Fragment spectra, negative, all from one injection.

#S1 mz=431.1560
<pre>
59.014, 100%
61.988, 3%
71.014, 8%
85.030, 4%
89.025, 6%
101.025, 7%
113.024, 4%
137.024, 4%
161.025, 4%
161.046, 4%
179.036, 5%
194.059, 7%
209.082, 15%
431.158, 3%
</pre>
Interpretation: [M+CH3COO]- of C17H24O9; probably Syringin, COc1cc(C=CCO)cc(OC)c1OC1OC(CO)C(O)C(O)C1O or a near isomer. (p = 0.70). CE 27.5.
Ranked candidates for C17H24O9 [M+CH3COO]-: Syringin, COc1cc(C=CCO)cc(OC)c1OC1OC(CO)C(O)C(O)C1O: 70%; COc1ccc(C=CCO)c(OC)c1OC1OC(CO)C(O)C(O)C1O: 5%; COc1cc(C=CCO)c(OC)c(OC2OC(CO)C(O)C(O)C2O)c1: 4%; not listed: 21%
Peaks: 59.014 C2H3O2-; 71.014 C3H3O2-; 89.025 C3H5O3-; 101.025 C4H5O3-; 113.024 C5H5O3-; 137.024 C7H5O3-; 179.036 C9H7O4-; 209.082 C11H13O4-; 431.158 precursor

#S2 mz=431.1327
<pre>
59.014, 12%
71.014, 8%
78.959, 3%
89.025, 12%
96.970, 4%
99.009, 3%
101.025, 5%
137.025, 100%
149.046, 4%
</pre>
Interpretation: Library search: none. Candidate ion formulas, none certain: C15H28O12P- (score 0.68, explains 94%). Under C15H28O12P-: assigned ions: 137.025 C7H5O3-, 101.025 C4H5O3-, 96.970 H2O4P-, 89.025 C3H5O3-, 71.014 C3H3O2-, 59.014 C2H3O2-. CE 27.5.

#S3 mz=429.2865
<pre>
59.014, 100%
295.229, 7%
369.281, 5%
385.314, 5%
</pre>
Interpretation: Ion formula probably C23H41O7-. (p = 0.53). CE 27.5.
Peaks: 59.014 C2H3O2-; 295.229 C18H31O3-

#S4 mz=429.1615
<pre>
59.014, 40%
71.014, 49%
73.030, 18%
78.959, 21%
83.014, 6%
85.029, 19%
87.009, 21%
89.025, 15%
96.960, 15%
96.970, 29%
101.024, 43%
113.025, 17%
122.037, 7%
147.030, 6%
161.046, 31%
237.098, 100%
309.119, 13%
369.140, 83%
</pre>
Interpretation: Likely formula C14H26O11 ([M+CH3COO]-, ion C16H29O13-). (p = 0.86). CE 27.5.
Peaks: 59.014 C2H3O2-; 71.014 C3H3O2-; 73.030 C3H5O2-; 83.014 C4H3O2-; 85.029 C4H5O2-; 87.009 C3H3O3-; 89.025 C3H5O3-; 101.024 C4H5O3-; 113.025 C5H5O3-; 147.030 C5H7O5-; 161.046 C6H9O5-; 237.098 C9H17O7-; 309.119 C12H21O9-; 369.140 C14H25O11- (C2H4O2 lost)

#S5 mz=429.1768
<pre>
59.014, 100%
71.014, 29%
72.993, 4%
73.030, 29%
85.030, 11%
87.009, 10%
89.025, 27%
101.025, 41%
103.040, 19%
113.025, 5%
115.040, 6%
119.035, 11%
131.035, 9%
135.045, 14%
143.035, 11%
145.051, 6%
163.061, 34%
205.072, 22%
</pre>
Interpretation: [M-H]- of C20H30O10; probably 2-Phenylethyl D-rutinoside, CC1OC(OCC2OC(OCCc3ccccc3)C(O)C(O)C2O)C(O)C(O)C1O or a near isomer. (p = 0.81). CE 27.5.
Ranked candidates for C20H30O10 [M-H]-: 2-Phenylethyl D-rutinoside, CC1OC(OCC2OC(OCCc3ccccc3)C(O)C(O)C2O)C(O)C(O)C1O: 36%; not listed: 64%
Peaks: 59.014 C2H3O2-; 71.014 C3H3O2-; 73.030 C3H5O2-; 85.030 C4H5O2-; 87.009 C3H3O3-; 89.025 C3H5O3-; 101.025 C4H5O3-; 103.040 C4H7O3-; 113.025 C5H5O3-; 115.040 C5H7O3-; 119.035 C4H7O4-; 131.035 C5H7O4-; 135.045 C8H7O2-; 143.035 C6H7O4-; 145.051 C6H9O4-; 163.061 C6H11O5-; 205.072 C8H13O6-

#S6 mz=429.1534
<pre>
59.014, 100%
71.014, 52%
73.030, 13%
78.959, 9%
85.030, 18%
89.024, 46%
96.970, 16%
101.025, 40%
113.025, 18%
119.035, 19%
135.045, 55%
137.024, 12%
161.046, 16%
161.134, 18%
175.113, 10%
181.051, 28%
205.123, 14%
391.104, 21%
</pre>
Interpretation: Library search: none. Candidate ion formulas, none certain: C16H30O11P- (score 0.76, explains 88%). Under C16H30O11P-: fragments: 205.123 C13H17O2-, 181.051 C9H9O4-, 175.113 C12H15O-, 161.134 C12H17-, 161.046 C6H9O5-, 137.024 C7H5O3-, 135.045 C8H7O2-, 119.035 C4H7O4-, 113.025 C5H5O3-, 101.025 C4H5O3-, 96.970 H2O4P-, 89.024 C3H5O3-, 85.030 C4H5O2-, 78.959 O3P-, 73.030 C3H5O2-, 71.014 C3H3O2-, 59.014 C2H3O2-. CE 27.5.

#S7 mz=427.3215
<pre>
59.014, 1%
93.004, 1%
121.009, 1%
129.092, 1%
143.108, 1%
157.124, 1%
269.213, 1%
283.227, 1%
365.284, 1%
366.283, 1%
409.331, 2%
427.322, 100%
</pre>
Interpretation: Ion formula probably C28H43O3-. (p = 0.73). CE 27.5.
Peaks: 59.014 C2H3O2-; 129.092 C7H13O2-; 143.108 C8H15O2-; 157.124 C9H17O2-; 269.213 C16H29O3-; 283.227 C17H31O3-; 427.322 precursor

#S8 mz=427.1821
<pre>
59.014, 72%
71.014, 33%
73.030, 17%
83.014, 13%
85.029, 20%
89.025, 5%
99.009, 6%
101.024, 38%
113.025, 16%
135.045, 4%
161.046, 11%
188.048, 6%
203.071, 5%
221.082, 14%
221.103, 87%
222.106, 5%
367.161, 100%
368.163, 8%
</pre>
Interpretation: Likely formula C15H28O10 ([M+CH3COO]-, ion C17H31O12-). Class: Organooxygen compounds. (p = 0.90). CE 27.5.
Ranked candidates for C15H28O10 [M+CH3COO]-: CC(C)OC1OC(COC2OC(C)C(O)C(O)C2O)C(O)C(O)C1O: 38%; CCCOC1OC(COC2OC(C)C(O)C(O)C2O)C(O)C(O)C1O (in silico): 6%; not listed: 56%
Peaks: 59.014 C2H3O2-; 71.014 C3H3O2-; 73.030 C3H5O2-; 83.014 C4H3O2-; 85.029 C4H5O2-; 89.025 C3H5O3-; 99.009 C4H3O3-; 101.024 C4H5O3-; 113.025 C5H5O3-; 135.045 C8H7O2-; 161.046 C6H9O5-; 203.071 C12H11O3-; 221.082 C12H13O4-; 221.103 C9H17O6-; 367.161 C15H27O10- (C2H4O2 lost)

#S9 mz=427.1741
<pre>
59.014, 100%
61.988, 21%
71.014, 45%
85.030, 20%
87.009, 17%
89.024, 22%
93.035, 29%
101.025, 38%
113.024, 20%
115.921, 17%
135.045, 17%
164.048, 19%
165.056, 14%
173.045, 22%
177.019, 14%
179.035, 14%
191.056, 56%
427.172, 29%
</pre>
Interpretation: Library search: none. Candidate ion formulas, none certain: C17H32O10P- (score 0.78, explains 87%). Under C17H32O10P-: main product ions: 191.056 C7H11O6-, 179.035 C9H7O4-, 177.019 C9H5O4-, 173.045 C7H9O5-, 165.056 C9H9O3-, 135.045 C8H7O2-, 113.024 C5H5O3-, 101.025 C4H5O3-, 93.035 C6H5O-, 89.024 C3H5O3-, 87.009 C3H3O3-, 85.030 C4H5O2-, 71.014 C3H3O2-, 59.014 C2H3O2-. CE 27.5.

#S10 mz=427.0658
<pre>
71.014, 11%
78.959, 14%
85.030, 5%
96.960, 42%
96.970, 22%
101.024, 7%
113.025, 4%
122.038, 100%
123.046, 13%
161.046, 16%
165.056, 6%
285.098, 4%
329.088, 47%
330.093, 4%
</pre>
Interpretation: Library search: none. No confident formula. By mass alone: 161.046 C6H9O5-, 101.024 C4H5O3-, 71.014 C3H3O2-. Commonly read as 161.046 (hexose fragment), though other structures fit. CE 27.5.

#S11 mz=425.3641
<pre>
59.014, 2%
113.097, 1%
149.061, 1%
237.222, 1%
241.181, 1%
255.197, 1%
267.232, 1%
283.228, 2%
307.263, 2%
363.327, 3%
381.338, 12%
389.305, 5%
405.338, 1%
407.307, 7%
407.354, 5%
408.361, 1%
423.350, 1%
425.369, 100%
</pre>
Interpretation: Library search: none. No confident formula. Neutral losses: H2O to 407.354. By mass alone: 113.097 C7H13O-, 59.014 C2H3O2-. CE 27.5.

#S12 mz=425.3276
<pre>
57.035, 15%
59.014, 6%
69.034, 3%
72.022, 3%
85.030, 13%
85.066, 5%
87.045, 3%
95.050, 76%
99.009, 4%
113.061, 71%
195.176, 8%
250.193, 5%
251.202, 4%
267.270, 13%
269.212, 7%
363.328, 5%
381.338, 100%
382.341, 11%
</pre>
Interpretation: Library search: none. Candidate ion formulas, none certain: C25H45O5- (score 0.89, explains 88%). Under C25H45O5-: fragments: 381.338 C24H45O3-, 363.328 C24H43O2-, 269.212 C16H29O3-, 267.270 C18H35O-, 251.202 C16H27O2-, 195.176 C13H23O-, 113.061 C6H9O2-, 99.009 C4H3O3-, 95.050 C6H7O-, 85.066 C5H9O-, 85.030 C4H5O2-, 59.014 C2H3O2-, 57.035 C3H5O-. Neutral losses: CO2 to 381.338. CE 27.5.

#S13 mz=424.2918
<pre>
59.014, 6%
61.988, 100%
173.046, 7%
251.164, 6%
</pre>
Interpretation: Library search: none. Candidate ion formulas, none certain: C20H42NO8- (score 0.88, explains 72%). Under C20H42NO8-: peaks explained: 173.046 C7H9O5-, 59.014 C2H3O2-. CE 27.5.

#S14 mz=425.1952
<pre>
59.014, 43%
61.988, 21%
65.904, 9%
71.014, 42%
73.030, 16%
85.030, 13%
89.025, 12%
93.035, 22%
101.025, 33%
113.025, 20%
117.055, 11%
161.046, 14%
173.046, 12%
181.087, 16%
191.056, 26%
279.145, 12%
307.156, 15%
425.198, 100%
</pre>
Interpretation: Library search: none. Candidate ion formulas, none certain: C18H34O9P- (score 0.74, explains 85%). Under C18H34O9P-: fragment formulas: 307.156 C17H23O5-, 191.056 C7H11O6-, 181.087 C10H13O3-, 173.046 C7H9O5-, 161.046 C6H9O5-, 117.055 C5H9O3-, 113.025 C5H5O3-, 101.025 C4H5O3-, 93.035 C6H5O-, 89.025 C3H5O3-, 85.030 C4H5O2-, 73.030 C3H5O2-, 71.014 C3H3O2-, 59.014 C2H3O2-. CE 27.5.

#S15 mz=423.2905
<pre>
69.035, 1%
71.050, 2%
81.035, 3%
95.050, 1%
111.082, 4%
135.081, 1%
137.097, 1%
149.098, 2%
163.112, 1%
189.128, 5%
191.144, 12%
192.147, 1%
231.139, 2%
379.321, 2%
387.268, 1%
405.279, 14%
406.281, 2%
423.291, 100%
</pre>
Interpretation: Likely formula C28H40O3 ([M-H]-, ion C28H39O3-). (p = 0.99). CE 27.5.
Peaks: 69.035 C4H5O-; 71.050 C4H7O-; 81.035 C5H5O-; 95.050 C6H7O-; 111.082 C7H11O-; 135.081 C9H11O-; 137.097 C9H13O-; 149.098 C10H13O-; 163.112 C11H15O-; 189.128 C13H17O-; 191.144 C13H19O-; 231.139 C15H19O2-; 423.291 precursor

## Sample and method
Species named by the depositors: Ilex latifolia
Acquired on: Q Exactive
Study: Reference metabolome of Ilex latifolia, several tissues, redundant spectra removed
